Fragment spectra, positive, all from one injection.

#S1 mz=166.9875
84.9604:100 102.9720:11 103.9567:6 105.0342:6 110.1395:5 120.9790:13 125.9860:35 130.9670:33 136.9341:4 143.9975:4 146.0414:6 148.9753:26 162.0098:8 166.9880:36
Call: Reads as inorganic or metal-containing ion. RT 132 s.

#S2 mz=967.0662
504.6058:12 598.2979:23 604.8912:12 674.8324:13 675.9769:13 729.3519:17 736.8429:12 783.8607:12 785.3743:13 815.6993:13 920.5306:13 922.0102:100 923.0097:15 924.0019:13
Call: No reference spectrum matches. Formula: undetermined. Precursor loses C2H7N to 922.0102. RT 135 s.

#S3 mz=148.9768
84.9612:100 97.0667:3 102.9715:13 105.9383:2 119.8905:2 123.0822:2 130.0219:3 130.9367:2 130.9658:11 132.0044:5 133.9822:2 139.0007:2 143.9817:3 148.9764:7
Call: Likely iron adduct ion: FeC2H7NO3+. RT 136 s.

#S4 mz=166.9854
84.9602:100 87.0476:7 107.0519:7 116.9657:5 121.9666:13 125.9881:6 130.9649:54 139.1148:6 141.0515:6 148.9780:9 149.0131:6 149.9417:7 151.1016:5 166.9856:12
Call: Reads as inorganic or metal-containing ion. RT 136 s.

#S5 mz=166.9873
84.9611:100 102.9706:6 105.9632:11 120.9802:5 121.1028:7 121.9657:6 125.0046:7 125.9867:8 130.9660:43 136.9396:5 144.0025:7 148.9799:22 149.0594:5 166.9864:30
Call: Reads as inorganic or metal-containing ion. RT 139 s.

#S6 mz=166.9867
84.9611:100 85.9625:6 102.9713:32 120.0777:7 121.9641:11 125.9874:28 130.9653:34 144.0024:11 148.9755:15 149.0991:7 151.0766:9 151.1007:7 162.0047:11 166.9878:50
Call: Reads as inorganic or metal-containing ion. RT 140 s.

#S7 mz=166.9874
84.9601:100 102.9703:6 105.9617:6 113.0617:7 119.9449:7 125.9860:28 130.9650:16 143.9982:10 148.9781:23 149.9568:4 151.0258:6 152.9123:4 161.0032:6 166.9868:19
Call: Reads as inorganic or metal-containing ion. RT 141 s.

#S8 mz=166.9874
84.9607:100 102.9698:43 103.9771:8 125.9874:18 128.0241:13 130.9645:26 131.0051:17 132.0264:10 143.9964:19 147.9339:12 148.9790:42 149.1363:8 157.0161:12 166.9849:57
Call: Reads as inorganic or metal-containing ion. RT 142 s.

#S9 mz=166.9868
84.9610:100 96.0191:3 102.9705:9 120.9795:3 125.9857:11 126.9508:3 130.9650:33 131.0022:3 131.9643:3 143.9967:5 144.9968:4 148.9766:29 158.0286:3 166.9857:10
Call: Reads as inorganic or metal-containing ion. RT 143 s.

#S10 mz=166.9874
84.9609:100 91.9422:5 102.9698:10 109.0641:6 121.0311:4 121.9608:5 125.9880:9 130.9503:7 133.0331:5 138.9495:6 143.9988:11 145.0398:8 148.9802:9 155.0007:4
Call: Reads as inorganic or metal-containing ion. RT 144 s.

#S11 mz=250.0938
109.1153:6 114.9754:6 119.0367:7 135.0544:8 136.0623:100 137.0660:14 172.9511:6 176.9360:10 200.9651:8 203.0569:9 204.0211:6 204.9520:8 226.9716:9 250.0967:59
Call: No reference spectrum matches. Formula: undetermined. RT 145 s.

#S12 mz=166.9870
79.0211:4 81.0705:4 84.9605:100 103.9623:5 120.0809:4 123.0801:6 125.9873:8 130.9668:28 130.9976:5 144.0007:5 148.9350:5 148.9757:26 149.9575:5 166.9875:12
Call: Reads as inorganic or metal-containing ion. RT 147 s.

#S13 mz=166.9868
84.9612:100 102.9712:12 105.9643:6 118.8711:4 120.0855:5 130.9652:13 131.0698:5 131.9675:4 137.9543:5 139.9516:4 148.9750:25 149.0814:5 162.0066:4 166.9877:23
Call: Reads as inorganic or metal-containing ion. RT 148 s.

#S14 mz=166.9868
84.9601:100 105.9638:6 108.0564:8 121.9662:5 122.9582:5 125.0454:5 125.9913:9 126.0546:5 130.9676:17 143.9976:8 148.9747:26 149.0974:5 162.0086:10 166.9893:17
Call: Reads as inorganic or metal-containing ion. RT 149 s.

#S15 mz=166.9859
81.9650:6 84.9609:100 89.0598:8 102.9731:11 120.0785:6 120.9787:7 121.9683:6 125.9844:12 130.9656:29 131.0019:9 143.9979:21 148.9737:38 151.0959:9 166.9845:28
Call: Reads as inorganic or metal-containing ion. RT 151 s.

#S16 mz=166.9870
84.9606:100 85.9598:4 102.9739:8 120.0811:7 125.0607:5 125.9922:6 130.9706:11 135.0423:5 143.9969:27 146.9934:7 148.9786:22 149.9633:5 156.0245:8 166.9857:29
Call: Reads as inorganic or metal-containing ion. RT 152 s.

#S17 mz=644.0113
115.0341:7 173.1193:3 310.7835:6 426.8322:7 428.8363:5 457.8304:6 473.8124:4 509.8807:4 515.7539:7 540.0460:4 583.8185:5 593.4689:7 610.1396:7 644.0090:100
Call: Reads as inorganic or metal-containing ion. RT 153 s.

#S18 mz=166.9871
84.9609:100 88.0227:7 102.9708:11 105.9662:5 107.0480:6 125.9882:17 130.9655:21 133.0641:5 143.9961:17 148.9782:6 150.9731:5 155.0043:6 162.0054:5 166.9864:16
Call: Reads as inorganic or metal-containing ion. RT 153 s.

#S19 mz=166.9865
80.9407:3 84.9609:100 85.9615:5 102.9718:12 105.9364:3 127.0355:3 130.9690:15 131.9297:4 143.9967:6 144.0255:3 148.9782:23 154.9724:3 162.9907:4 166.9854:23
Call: Reads as inorganic or metal-containing ion. RT 154 s.

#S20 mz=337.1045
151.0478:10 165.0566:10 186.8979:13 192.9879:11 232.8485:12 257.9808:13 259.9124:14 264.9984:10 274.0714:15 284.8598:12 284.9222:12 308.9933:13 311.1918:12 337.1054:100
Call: Best ion formula, uncertain: C15H22KO6+. This ion alone may not settle the call. Much of the strong signal is not assigned to this ion. RT 154 s.

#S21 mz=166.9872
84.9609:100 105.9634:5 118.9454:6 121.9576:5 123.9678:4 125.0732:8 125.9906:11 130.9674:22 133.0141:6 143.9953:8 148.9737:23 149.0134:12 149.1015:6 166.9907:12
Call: Reads as inorganic or metal-containing ion. RT 155 s.

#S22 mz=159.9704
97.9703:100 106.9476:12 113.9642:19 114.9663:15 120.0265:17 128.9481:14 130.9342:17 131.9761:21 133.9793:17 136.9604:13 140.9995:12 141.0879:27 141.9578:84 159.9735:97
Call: Reads as inorganic or metal-containing ion. RT 156 s.

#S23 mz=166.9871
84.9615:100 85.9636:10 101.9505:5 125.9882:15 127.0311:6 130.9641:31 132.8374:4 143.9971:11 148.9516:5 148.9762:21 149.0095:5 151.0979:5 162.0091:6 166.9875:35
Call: Reads as inorganic or metal-containing ion. RT 156 s.

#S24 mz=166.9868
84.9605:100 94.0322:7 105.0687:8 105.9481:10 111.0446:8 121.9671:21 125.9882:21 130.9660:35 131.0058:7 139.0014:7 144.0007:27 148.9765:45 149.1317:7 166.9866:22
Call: Reads as inorganic or metal-containing ion. RT 158 s.

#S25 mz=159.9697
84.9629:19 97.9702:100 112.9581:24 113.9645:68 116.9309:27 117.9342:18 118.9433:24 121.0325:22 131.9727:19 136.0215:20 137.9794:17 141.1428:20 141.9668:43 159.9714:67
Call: Best ion formula, uncertain: C4H2NO4S+. This scan alone may not settle the call. Much of the strong signal is not assigned to this ion. RT 160 s.

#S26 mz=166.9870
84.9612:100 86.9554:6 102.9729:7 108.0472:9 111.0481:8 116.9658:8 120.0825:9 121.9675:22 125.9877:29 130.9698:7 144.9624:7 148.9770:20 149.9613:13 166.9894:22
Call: Reads as inorganic or metal-containing ion. RT 160 s.

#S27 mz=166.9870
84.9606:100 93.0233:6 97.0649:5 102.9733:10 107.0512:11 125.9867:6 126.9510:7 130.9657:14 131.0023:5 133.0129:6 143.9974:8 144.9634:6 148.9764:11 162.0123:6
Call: Reads as inorganic or metal-containing ion. RT 164 s.

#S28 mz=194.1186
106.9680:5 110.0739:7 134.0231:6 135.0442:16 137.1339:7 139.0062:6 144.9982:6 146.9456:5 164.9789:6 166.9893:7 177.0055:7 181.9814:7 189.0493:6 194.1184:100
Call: Best ion formula, uncertain: C11H16NO2+. This scan alone may not settle the call. RT 166 s.

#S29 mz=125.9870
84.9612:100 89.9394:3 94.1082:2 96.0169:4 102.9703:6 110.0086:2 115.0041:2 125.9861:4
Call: Reads as inorganic or metal-containing ion. RT 168 s.

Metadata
Source: Mus musculus
Acquired on: maXis 4G
Study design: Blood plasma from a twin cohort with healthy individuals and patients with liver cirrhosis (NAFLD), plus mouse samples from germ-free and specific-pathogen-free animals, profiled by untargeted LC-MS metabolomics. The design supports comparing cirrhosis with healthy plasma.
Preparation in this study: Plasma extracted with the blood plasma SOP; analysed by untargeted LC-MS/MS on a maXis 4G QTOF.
Group: germ-free mouse
Study: Nobel twin study blood plasma
MassIVE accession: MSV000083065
